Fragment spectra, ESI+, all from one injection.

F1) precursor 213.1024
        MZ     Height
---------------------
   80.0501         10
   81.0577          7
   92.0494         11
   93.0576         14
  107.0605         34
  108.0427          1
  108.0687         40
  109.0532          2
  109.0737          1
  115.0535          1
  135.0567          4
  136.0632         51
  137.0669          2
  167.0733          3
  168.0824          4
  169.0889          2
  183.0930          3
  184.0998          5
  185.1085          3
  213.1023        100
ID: Likely N-(4-anilinophenyl)formamide, O=CNc1ccc(Nc2ccccc2)cc1 (C13H12N2O, [M+H]+). Class: Benzene and substituted derivatives. tR 437 s.
Peaks: 80.0501 C5H6N+ loss of C8H7NO; 92.0494 C6H6N+ from *Nc1ccccc1; 93.0576 C6H7N+•; 107.0605 C6H7N2+ loss of C7H6O; 108.0687 C6H8N2+•; 135.0567 C7H7N2O+ from *Nc1ccc(NC=O)cc1; 136.0632 C7H8N2O+•; 168.0824 C12H10N+ loss of CH3NO; 183.0930 C12H11N2+ loss of CH2O; 185.1085 C12H13N2+ loss of CO; 213.1023 C13H13N2O+ (precursor)
Ranked candidates for C13H12N2O [M+H]+: N-(4-anilinophenyl)formamide, O=CNc1ccc(Nc2ccccc2)cc1: 0.74; something else: 0.26

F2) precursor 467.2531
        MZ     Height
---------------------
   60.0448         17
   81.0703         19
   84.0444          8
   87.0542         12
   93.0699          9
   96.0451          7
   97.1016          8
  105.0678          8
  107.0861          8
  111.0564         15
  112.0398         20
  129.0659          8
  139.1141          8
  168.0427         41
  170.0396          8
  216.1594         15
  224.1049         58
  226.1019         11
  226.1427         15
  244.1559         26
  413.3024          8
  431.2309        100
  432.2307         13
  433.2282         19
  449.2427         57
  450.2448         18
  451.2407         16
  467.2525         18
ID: Precursor loses H2O to 449.2427. By mass alone: 129.0659 C5H9N2O2+, 112.0398 C5H6NO2+, 111.0564 C5H7N2O+, 107.0861 C8H11+, 97.1016 C7H13+, 96.0451 C5H6NO+, 93.0699 C7H9+, 84.0444 C4H6NO+, 81.0703 C6H9+, 60.0448 C2H6NO+. tR 437 s.

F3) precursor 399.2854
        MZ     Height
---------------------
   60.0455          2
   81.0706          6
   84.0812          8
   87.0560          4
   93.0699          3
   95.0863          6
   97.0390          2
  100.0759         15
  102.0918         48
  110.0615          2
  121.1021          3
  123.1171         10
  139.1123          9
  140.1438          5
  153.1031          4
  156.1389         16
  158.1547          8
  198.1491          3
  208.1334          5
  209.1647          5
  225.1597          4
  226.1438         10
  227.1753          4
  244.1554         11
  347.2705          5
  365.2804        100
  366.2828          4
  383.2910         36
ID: Best ion formula, uncertain: C21H39N2O5+. tR 438 s.

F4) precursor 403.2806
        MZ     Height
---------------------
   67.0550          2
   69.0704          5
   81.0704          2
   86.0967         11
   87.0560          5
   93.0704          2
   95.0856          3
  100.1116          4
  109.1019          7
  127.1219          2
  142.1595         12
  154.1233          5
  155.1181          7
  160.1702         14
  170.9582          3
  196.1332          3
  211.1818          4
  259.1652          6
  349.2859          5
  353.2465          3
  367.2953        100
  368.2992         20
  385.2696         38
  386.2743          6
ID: Best ion formula, uncertain: C20H39N2O6+. A better scan would help confirm this. Some main peaks are unassigned, so the spectrum may be mixed. tR 443 s.

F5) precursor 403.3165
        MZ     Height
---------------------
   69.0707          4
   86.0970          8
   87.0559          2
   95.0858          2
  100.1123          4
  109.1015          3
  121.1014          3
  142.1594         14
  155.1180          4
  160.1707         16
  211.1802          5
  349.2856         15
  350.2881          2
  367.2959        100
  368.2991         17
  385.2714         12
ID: Precursor loses 2 H2O to 367.2959, 3 H2O to 349.2856. By mass alone: 160.1707 C9H22NO+, 142.1594 C9H20N+, 86.0970 C5H12N+. Ranked ion formulas (unconfirmed): C21H43N2O5+ (73% of fragment height). tR 445 s.

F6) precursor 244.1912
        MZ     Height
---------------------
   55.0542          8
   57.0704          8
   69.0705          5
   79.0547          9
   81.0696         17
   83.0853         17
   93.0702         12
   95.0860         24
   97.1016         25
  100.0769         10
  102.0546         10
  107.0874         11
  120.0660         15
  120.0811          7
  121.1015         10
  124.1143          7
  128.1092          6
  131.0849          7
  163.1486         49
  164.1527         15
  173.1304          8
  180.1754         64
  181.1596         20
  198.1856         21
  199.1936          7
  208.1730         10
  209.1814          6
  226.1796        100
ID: C13H26NO3+; most likely C13H25NO3 as [M+H]+. No structure assigned. Class: Fatty Acyls. tR 445 s.
Peaks: 55.0542 C4H7+ loss of C9H19NO3; 57.0704 C4H9+ loss of C9H17NO3; 69.0705 C5H9+ loss of C8H17NO3; 79.0547 C6H7+ loss of C7H19NO3; 81.0696 C6H9+ loss of C7H17NO3; 83.0853 C6H11+ loss of C7H15NO3; 93.0702 C7H9+ loss of C6H17NO3; 95.0860 C7H11+ loss of C6H15NO3; 97.1016 C7H13+ loss of C6H13NO3; 100.0769 C5H10NO+ loss of C8H16O2; 102.0546 C4H8NO2+ loss of C9H18O; 120.0660 C4H10NO3+ loss of C9H16; 120.0811 C8H10N+ loss of C5H16O3; 121.1015 C9H13+ loss of C4H13NO3; 163.1486 C12H19+ loss of CH7NO3; 180.1754 C12H22N+ loss of CH2O2 + H2O; 181.1596 C12H21O+ loss of CH5NO2; 198.1856 C12H24NO+ loss of CH2O2
Ranked candidates for C13H25NO3 [M+H]+: 13-amino-13-oxotridecanoic acid, NC(=O)CCCCCCCCCCCC(=O)O (in silico): 0.21; something else: 0.79

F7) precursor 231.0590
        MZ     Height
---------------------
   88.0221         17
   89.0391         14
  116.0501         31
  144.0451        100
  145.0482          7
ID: [M+H]+ of C12H10N2OS; best candidate, uncertain: 3-(4,5-dihydro-1,3-thiazole-2-carbonyl)-1H-indole, O=C(C1=NCCS1)c1c[nH]c2ccccc12. Class: Indoles and derivatives. tR 448 s.
Peaks: 88.0221 C3H6NS+ loss of C9H5NO; 89.0391 C7H5+ loss of C5H6N2OS; 116.0501 C8H6N+ loss of C4H5NOS; 144.0451 C9H6NO+ loss of C3H5NS
Ranked candidates for C12H10N2OS [M+H]+: 3-(4,5-dihydro-1,3-thiazole-2-carbonyl)-1H-indole, O=C(C1=NCCS1)c1c[nH]c2ccccc12: 0.56; something else: 0.44

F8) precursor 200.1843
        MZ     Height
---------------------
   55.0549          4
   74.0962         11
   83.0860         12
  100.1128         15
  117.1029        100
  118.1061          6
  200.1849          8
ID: No confident match or formula. tR 449 s.

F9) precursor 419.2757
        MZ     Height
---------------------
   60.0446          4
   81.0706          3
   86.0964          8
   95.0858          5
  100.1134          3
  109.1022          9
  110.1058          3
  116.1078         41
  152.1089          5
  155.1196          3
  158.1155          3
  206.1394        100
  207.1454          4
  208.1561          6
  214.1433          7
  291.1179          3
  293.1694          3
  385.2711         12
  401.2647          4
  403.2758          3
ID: C20H39N2O7+; most likely C20H38N2O7 as [M+H]+. No structure assigned. Class: Carboxylic acids and derivatives. tR 451 s.
Peaks: 86.0964 C5H12N+; 95.0858 C7H11+; 109.1022 C8H13+; 116.1078 C6H14NO+; 206.1394 C9H20NO4+; 208.1561 C9H22NO4+; 401.2647 C20H37N2O6+ loss of H2O

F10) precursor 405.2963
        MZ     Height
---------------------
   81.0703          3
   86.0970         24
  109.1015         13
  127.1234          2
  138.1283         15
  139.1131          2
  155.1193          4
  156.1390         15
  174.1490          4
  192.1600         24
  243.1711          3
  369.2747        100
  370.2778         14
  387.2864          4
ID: Tentatively CC(C)CCCCC(=O)NC(CO)C(=O)NC(CC(C)C)C(O)C(C)(O)CO or a related isomer (C20H40N2O6, [M+H]+). Class: Carboxylic acids and derivatives. tR 453 s.
Peaks: 86.0970 C5H12N+; 109.1015 C8H13+; 138.1283 C9H16N+; 155.1193 C8H15N2O+; 156.1390 C9H18NO+; 192.1600 C9H22NO3+; 369.2747 C20H37N2O4+ loss of 2 H2O; 387.2864 C20H39N2O5+ loss of H2O
Ranked candidates for C20H40N2O6 [M+H]+: CC(C)CCCCC(=O)NC(CO)C(=O)NC(CC(C)C)C(O)C(C)(O)CO: 0.40; something else: 0.60

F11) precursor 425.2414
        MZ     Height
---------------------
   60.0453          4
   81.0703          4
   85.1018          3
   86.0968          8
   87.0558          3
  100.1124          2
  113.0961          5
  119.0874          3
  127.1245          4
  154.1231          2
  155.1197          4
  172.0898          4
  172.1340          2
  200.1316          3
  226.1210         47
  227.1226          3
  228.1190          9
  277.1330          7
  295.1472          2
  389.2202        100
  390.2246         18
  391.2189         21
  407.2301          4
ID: Precursor loses 2 H2O to 389.2202. By mass alone: 86.0968 C5H12N+. tR 454 s.

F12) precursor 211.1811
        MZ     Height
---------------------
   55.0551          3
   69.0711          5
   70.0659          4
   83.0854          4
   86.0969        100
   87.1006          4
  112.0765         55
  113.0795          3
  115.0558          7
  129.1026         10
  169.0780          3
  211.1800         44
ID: Likely N-cyclohexylpiperidine-1-carboxamide, O=C(NC1CCCCC1)N1CCCCC1 (C12H22N2O, [M+H]+). tR 455 s.
Peaks: 69.0711 C5H9+ loss of C7H14N2O; 83.0854 C6H11+ from *C1CCCCC1; 86.0969 C5H12N+ from *N1CCCCC1; 112.0765 C6H10NO+ from *C(=O)N1CCCCC1; 129.1026 C6H13N2O+ from *NC(=O)N1CCCCC1; 211.1800 C12H23N2O+ (precursor)
Ranked candidates for C12H22N2O [M+H]+: N-cyclohexylpiperidine-1-carboxamide, O=C(NC1CCCCC1)N1CCCCC1: 0.72; something else: 0.28

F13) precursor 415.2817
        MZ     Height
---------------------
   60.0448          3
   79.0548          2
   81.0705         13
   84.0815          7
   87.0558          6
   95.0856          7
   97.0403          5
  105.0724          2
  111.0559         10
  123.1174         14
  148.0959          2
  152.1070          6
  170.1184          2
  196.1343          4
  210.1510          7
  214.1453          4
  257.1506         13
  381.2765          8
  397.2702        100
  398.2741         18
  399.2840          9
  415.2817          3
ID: C21H39N2O6+; most likely C21H38N2O6 as [M+H]+. No structure assigned. tR 458 s.
Peaks: 81.0705 C6H9+; 84.0815 C5H10N+; 87.0558 C3H7N2O+; 95.0856 C7H11+; 97.0403 C4H5N2O+; 111.0559 C5H7N2O+; 123.1174 C9H15+; 152.1070 C9H14NO+; 196.1343 C11H18NO2+; 210.1510 C12H20NO2+; 214.1453 C11H20NO3+; 257.1506 C12H21N2O4+ loss of C9H18O2; 397.2702 C21H37N2O5+ loss of H2O; 415.2817 C21H39N2O6+ (precursor)
Ranked candidates for C21H38N2O6 [M+H]+: Epopromycin B, CC(C)CCCCCC(=O)NC(CO)C(=O)NC(CC(C)C)C(=O)C1(CO)CO1: 0.31; something else: 0.69

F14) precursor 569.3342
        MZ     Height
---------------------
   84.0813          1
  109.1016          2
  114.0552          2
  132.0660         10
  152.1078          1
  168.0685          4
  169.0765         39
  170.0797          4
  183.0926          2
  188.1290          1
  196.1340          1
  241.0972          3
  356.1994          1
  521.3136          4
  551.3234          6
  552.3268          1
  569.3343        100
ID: Precursor loses H2O to 551.3234. By mass alone: 132.0660 C5H10NO3+, 114.0552 C5H8NO2+, 109.1016 C8H13+. Ranked ion formulas (unconfirmed): C31H45N4O6+ (94% of fragment height). tR 459 s.

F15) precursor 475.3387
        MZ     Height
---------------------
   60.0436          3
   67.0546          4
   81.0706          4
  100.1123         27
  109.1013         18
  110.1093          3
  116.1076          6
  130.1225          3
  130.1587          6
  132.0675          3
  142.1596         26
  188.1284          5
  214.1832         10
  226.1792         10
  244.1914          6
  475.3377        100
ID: By mass alone: 142.1596 C9H20N+, 130.1587 C8H20N+, 109.1013 C8H13+, 100.1123 C6H14N+, 81.0706 C6H9+, 67.0546 C5H7+. tR 461 s.

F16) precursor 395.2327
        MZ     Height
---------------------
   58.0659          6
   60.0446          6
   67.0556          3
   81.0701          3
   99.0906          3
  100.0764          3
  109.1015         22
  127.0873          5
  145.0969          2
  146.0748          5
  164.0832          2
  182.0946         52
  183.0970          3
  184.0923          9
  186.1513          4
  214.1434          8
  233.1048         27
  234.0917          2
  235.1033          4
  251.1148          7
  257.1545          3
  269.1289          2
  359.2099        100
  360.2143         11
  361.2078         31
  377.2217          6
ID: By mass alone: 109.1015 C8H13+, 60.0446 C2H6NO+, 58.0659 C3H8N+. tR 462 s.

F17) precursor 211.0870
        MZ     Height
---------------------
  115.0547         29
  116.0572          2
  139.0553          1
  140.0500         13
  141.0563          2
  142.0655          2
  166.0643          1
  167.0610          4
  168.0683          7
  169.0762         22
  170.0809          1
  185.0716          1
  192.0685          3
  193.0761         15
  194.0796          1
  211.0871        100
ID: Tentatively 1-acetyl beta carboline, CC(=O)c1nccc2c1[nH]c1ccccc12 or a related isomer (C13H10N2O, [M+H]+). tR 462 s.
Peaks: 115.0547 C9H7+ loss of C4H4N2O; 139.0553 C11H7+ loss of C2H4N2O; 140.0500 C10H6N+ loss of C3H5NO; 142.0655 C10H8N+ loss of C3H3NO; 167.0610 C11H7N2+ loss of C2H4O; 168.0683 C11H8N2+•; 169.0762 C11H9N2+ loss of C2H2O; 185.0716 C11H9N2O+ loss of C2H2; 192.0685 C13H8N2+•; 193.0761 C13H9N2+ loss of H2O; 211.0871 C13H11N2O+ (precursor)
Ranked candidates for C13H10N2O [M+H]+: 1-acetyl beta carboline, CC(=O)c1nccc2c1[nH]c1ccccc12: 0.48; 1-(1H-perimidin-2-yl)ethanone, CC(=O)C1=Nc2cccc3cccc(c23)N1: 0.06; 1-(9H-pyrido[3,4-b]indol-4-yl)ethanone, CC(=O)c1cncc2[nH]c3ccccc3c12: 0.03; something else: 0.43

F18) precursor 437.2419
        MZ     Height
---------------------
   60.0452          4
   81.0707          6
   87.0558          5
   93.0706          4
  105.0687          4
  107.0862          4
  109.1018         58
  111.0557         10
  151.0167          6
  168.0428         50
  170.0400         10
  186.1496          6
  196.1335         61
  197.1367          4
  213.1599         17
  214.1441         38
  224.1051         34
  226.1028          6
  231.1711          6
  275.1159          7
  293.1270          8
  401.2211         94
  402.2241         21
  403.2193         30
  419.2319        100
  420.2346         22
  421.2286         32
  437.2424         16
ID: Precursor loses H2O to 419.2319, 2 H2O to 401.2211. By mass alone: 111.0557 C5H7N2O+, 109.1018 C8H13+, 81.0707 C6H9+. tR 463 s.

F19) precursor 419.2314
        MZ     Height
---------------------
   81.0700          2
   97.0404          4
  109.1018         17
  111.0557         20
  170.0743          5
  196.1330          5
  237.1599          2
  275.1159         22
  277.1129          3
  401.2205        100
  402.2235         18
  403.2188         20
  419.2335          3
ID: Precursor loses H2O to 401.2205. By mass alone: 111.0557 C5H7N2O+, 109.1018 C8H13+. Ranked ion formulas (unconfirmed): C24H32N2NaO3+ (75% of fragment height). tR 463 s.

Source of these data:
Organism: Streptomyces sp. BRA-346
Instrument: ESI-qQTOF Impact II
Study design: Streptomyces sp. BRA-346 was cultured in A1 medium with or without chemical elicitors to induce epoxyketone peptide production. Crude ethyl acetate extracts and 50% methanol C8 fractions were compared by UPLC-MS/MS and molecular networking.
Medium: A1 medium
Treatment: no elicitor (control)
Dataset: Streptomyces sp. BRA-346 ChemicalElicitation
Tags: Marine Bacteria, Chemical Elicitation, Epoxyketone peptides, Proteasome inhibitors, Metabolomics, NP3_MS_Workflow
